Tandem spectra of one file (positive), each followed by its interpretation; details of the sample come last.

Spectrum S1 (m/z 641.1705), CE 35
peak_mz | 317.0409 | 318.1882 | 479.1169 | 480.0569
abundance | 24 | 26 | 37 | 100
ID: Best ion formula, uncertain: C28H33O17+. This scan alone may not settle the call. Observed at 36.7 min.

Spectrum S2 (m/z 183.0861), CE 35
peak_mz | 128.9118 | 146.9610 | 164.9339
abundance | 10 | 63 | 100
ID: Best ion formula, uncertain: C6H15O6+. Some main peaks are unassigned, so the spectrum may be mixed. The spectrum may be mixed. Observed at 37.0 min.

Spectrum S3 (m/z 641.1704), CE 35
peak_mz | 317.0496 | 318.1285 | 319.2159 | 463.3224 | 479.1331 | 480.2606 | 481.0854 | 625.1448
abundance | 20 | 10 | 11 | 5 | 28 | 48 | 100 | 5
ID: Best ion formula, uncertain: C28H33O17+. This scan alone may not settle the call. Observed at 37.0 min.

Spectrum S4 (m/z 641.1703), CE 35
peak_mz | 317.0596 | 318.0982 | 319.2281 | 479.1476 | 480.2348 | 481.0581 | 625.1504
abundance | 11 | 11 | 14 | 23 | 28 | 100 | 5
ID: Best ion formula, uncertain: C28H33O17+. This scan alone may not settle the call. Observed at 37.1 min.

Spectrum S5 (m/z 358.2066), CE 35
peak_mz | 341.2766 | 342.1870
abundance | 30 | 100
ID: Tentative formulas, best first: C14H32NO9+ (score 0.20, explains 49%). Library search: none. Observed at 37.1 min.

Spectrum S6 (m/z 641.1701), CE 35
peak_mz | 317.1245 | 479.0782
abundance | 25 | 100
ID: Best ion formula, uncertain: C28H33O17+. This scan alone may not settle the call. Observed at 37.1 min.

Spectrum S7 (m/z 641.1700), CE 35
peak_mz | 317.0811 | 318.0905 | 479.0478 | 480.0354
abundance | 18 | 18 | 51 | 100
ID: Best ion formula, uncertain: C28H33O17+. This scan alone may not settle the call. Observed at 37.2 min.

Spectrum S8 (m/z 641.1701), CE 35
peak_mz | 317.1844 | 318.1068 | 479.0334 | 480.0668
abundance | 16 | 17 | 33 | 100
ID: Best ion formula, uncertain: C28H33O17+. This scan alone may not settle the call. Some main peaks are unassigned, so the spectrum may be mixed. Observed at 37.2 min.

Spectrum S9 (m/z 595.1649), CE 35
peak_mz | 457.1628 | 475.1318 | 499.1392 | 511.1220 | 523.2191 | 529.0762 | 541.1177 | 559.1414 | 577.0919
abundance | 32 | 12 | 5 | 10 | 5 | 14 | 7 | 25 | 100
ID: Best ion formula, uncertain: C27H31O15+. This scan alone may not settle the call. Some main peaks are unassigned, so the spectrum may be mixed. Observed at 37.2 min.

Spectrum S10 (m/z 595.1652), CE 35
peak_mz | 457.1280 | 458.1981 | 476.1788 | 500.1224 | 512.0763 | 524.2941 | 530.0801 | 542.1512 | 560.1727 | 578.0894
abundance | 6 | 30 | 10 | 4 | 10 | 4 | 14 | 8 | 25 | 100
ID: Best ion formula, uncertain: C27H31O15+. This scan alone may not settle the call. Some main peaks are unassigned, so the spectrum may be mixed. Observed at 37.3 min.

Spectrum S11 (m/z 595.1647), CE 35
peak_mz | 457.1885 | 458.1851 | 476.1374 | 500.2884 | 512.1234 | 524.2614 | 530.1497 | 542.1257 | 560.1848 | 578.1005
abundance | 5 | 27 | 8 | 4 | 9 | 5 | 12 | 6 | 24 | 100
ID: Best ion formula, uncertain: C27H31O15+. This scan alone may not settle the call. Some main peaks are unassigned, so the spectrum may be mixed. Observed at 37.3 min.

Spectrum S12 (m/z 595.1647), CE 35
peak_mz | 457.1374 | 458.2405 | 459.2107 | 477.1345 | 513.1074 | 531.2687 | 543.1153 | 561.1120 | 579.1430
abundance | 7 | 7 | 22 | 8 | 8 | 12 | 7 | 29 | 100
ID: Best ion formula, uncertain: C27H31O15+. This scan alone may not settle the call. Some main peaks are unassigned, so the spectrum may be mixed. Observed at 37.3 min.

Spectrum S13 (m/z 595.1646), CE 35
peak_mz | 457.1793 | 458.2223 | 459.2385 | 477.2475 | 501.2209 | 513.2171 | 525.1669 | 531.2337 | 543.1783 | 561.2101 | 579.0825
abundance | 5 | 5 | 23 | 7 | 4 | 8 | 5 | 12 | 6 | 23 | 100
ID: Best ion formula, uncertain: C27H31O15+. This scan alone may not settle the call. Some main peaks are unassigned, so the spectrum may be mixed. Observed at 37.4 min.

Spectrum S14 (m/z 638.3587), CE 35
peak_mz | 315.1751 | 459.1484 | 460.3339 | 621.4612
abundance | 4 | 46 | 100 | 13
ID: Tentative formulas, best first: C39H48N3O5+ (score 0.12, explains 47%). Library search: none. Observed at 37.4 min.

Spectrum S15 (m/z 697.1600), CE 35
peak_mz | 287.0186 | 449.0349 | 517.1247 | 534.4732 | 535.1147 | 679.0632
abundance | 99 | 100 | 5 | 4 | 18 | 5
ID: Best ion formula, uncertain: C30H33O19+. This scan alone may not settle the call. Observed at 37.6 min.
Annotated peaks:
  449.0349 = C19H13O13+

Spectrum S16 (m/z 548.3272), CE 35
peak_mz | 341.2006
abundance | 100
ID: Best ion formula, uncertain: C27H52NO6P2+. Observed at 37.6 min.
Annotated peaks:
  341.2006 = C15H35O4P2+

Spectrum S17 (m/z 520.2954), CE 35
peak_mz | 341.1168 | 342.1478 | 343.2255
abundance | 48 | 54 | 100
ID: Tentative formulas, best first: C34H38N3O2+ (score 0.49, explains 81%). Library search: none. Observed at 37.7 min.

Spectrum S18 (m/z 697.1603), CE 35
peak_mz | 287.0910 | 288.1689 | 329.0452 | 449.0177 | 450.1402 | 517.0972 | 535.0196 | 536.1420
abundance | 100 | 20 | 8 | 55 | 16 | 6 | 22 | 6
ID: Tentative formulas, best first: C24H34N4O18P+ (score 0.22, explains 98%). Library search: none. Observed at 38.1 min.

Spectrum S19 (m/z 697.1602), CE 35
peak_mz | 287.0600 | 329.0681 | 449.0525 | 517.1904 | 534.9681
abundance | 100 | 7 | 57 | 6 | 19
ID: Tentative formulas, best first: C24H34N4O18P+ (score 0.18, explains 86%). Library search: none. Observed at 38.1 min.

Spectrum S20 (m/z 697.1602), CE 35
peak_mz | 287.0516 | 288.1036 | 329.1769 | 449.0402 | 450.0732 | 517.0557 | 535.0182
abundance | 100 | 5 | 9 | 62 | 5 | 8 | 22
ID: Tentative formulas, best first: C24H34N4O18P+ (score 0.25, explains 97%). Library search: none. Observed at 38.1 min.

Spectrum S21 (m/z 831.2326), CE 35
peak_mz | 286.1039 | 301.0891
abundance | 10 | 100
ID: Best ion formula, uncertain: C39H43O20+. This scan alone may not settle the call. Observed at 38.1 min.

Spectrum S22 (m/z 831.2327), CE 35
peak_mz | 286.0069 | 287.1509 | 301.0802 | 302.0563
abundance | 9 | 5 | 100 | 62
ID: Best ion formula, uncertain: C39H43O20+. This scan alone may not settle the call. Some main peaks are unassigned, so the spectrum may be mixed. Observed at 38.2 min.

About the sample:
Listed for the study as a whole: Petroselinum crispum, blank sample
MS platform: LTQ-FT (Thermo Fisher Scientific)
This injection: treatment: greenhouse grown, 15N labeled; organism: Petroselinum crispum; cultivar: Paramount
Title: LC-MS analysis of parsley
Accession: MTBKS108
